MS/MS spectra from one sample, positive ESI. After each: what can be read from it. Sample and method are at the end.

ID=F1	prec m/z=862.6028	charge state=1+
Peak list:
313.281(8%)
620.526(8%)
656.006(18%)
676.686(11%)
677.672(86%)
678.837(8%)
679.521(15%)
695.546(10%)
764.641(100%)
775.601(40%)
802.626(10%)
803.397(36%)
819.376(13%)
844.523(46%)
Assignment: Tentatively the lipid SHexCer 40:1;O3 (C46H89NO12S, [M+H-H2O]+). It comes off at 2745 s.

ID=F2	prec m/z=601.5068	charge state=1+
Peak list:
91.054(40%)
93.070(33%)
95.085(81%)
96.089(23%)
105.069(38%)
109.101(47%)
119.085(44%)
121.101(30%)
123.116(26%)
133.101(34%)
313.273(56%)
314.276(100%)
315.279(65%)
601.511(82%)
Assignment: Fragments with one fitting formula: 133.101 C10H13+, 123.116 C9H15+, 121.101 C9H13+, 119.085 C9H11+, 109.101 C8H13+, 105.069 C8H9+, 95.085 C7H11+, 93.070 C7H9+, 91.054 C7H7+. Often a marker: 91.054 (benzyl or tropylium); isomers are possible. No confident formula. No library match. It comes off at 2745 s.

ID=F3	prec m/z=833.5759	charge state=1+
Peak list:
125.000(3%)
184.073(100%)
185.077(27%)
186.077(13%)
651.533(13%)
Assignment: Tentatively the lipid PE 42:8 (C47H78NO8P, [M+NH4]+). This scan alone may not settle the call. Estimated probability 0.66. It comes off at 2917 s.
Annotated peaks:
  184.073: C5H15NO4P+

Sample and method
Organism or sample type: Mus musculus
Mass spectrometer: LTQ Orbitrap Velos
Sample metadata: time: 2 days; extract: MPLEx chloroform/methanol, lipid phase; treatment: mock (PBS); material: brain cortex; strain: C57BL/6J; method: LC-MS/MS lipidomics, positive mode, C18 150 mm
Study: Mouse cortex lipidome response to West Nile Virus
